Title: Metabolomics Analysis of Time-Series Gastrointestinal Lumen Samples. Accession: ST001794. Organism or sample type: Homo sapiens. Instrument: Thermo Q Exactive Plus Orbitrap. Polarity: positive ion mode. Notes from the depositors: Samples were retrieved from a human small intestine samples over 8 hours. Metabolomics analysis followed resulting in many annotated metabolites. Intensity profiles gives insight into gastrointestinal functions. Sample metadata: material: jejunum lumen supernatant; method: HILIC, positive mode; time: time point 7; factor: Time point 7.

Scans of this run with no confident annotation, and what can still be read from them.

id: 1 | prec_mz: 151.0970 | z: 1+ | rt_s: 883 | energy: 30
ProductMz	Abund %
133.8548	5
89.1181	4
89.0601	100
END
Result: Likely formula C6H14O4 ([M+H]+, ion C6H15O4+).
Possible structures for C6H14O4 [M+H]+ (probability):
  Triethylene glycol, OCCOCCOCCO: 0.41
  not listed: 0.59

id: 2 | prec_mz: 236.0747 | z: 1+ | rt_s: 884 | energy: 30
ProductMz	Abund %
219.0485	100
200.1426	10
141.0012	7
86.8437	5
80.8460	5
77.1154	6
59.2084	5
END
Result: The ion is C12H14NO2S+.

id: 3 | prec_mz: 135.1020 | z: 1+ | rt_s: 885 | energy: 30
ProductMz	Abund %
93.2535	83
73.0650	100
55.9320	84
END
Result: The ion is C6H15O3+. A better scan would help confirm this. Much of the strong signal is not assigned to this ion.

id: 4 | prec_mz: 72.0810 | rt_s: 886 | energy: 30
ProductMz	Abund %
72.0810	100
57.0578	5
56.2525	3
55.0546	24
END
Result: The ion is C4H10N+.

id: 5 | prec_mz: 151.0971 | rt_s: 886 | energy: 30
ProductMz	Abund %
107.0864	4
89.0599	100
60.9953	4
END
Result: Likely formula C6H14O4 ([M+H]+, ion C6H15O4+).
Possible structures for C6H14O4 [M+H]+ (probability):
  Triethylene glycol, OCCOCCOCCO: 0.11
  not listed: 0.89

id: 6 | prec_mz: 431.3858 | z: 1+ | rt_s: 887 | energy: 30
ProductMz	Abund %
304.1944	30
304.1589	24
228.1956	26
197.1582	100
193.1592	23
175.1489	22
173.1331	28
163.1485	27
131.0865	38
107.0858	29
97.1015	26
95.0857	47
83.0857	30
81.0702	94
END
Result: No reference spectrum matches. No confident formula. By mass alone: 95.0857 C7H11+, 83.0857 C6H11+, 81.0702 C6H9+.

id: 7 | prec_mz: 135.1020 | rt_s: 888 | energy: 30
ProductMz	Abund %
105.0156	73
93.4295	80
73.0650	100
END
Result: The ion is C6H15O3+. A better scan would help confirm this. Much of the strong signal is not assigned to this ion.

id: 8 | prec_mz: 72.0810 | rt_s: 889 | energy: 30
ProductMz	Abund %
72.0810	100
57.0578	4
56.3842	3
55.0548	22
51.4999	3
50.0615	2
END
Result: The ion is C4H10N+.

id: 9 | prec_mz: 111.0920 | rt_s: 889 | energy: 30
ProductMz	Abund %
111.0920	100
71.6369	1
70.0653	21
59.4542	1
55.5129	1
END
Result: The ion is C6H11N2+. A better scan would help confirm this.

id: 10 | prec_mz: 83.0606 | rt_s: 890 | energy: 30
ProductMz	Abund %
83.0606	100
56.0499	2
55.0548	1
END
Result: Likely formula C4H6N2 ([M+H]+, ion C4H7N2+).
Possible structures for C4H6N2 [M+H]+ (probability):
  Fomepizole, Cc1cn[nH]c1: 0.35
  4-methylimidazole, Cc1cnc[nH]1: 0.05
  N-methylpyrazole, Cn1cccn1: 0.04
  5-methyl-1H-pyrazole, Cc1ccn[nH]1: 0.03
  1-Methylimidazole, Cn1ccnc1: 0.03
  not listed: 0.50

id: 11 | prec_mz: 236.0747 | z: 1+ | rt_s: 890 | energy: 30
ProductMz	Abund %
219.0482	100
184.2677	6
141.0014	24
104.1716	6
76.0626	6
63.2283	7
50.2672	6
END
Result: Ion formula probably C12H14NO2S+.

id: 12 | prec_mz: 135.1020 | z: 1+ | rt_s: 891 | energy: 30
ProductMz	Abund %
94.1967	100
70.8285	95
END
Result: The ion is C6H15O3+. A better scan would help confirm this. Much of the strong signal is not assigned to this ion.

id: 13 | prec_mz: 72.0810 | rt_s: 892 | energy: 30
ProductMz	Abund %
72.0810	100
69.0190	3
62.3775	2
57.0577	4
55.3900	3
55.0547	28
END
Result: The ion is C4H10N+.

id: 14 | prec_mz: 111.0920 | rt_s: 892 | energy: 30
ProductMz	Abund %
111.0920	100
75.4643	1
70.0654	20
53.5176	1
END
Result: The ion is C6H11N2+. A better scan would help confirm this.

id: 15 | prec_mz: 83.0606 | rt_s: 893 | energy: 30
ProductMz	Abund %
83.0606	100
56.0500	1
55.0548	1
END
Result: Likely formula C4H6N2 ([M+H]+, ion C4H7N2+).
Possible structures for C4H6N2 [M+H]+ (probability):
  Fomepizole, Cc1cn[nH]c1: 0.35
  4-methylimidazole, Cc1cnc[nH]1: 0.05
  N-methylpyrazole, Cn1cccn1: 0.04
  5-methyl-1H-pyrazole, Cc1ccn[nH]1: 0.03
  1-Methylimidazole, Cn1ccnc1: 0.03
  not listed: 0.50

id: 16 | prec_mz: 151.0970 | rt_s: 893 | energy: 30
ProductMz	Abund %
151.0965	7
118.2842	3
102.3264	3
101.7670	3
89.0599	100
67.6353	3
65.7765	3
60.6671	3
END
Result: [M+H]+ of C6H14O4, probably Triethylene glycol, OCCOCCOCCO. Likely class: Organooxygen compounds. A better scan would help confirm this.
Possible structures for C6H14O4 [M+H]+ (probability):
  Triethylene glycol, OCCOCCOCCO: 0.74
  not listed: 0.26

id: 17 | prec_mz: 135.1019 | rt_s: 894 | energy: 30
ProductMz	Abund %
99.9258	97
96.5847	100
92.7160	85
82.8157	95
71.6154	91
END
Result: The ion is C6H15O3+. A better scan would help confirm this. Much of the strong signal is not assigned to this ion.

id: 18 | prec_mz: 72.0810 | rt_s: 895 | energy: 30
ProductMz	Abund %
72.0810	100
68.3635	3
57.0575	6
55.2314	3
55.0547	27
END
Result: The ion is C4H10N+.

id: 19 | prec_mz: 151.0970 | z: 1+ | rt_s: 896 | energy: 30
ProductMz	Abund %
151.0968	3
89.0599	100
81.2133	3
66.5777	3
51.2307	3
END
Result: Likely formula C6H14O4 ([M+H]+, ion C6H15O4+). A better scan would help confirm this.
Possible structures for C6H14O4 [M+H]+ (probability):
  Triethylene glycol, OCCOCCOCCO: 0.37
  not listed: 0.63

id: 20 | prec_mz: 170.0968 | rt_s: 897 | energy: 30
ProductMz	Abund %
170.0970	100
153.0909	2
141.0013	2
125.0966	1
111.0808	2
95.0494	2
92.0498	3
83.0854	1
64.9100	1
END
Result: The ion is C12H12N+. A better scan would help confirm this.

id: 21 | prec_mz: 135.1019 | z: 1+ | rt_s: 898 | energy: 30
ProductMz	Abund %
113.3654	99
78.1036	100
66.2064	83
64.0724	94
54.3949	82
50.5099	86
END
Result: Ion formula probably C6H15O3+. A better scan would help confirm this. Much of the strong signal is not assigned to this ion.

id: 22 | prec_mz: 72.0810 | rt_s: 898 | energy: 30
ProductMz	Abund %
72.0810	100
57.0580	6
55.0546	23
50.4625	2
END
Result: The ion is C4H10N+.

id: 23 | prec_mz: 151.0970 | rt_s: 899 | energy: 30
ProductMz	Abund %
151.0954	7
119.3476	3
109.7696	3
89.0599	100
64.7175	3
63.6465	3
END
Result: Likely formula C6H14O4 ([M+H]+, ion C6H15O4+). A better scan would help confirm this.
Possible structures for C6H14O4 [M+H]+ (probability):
  Triethylene glycol, OCCOCCOCCO: 0.37
  not listed: 0.63
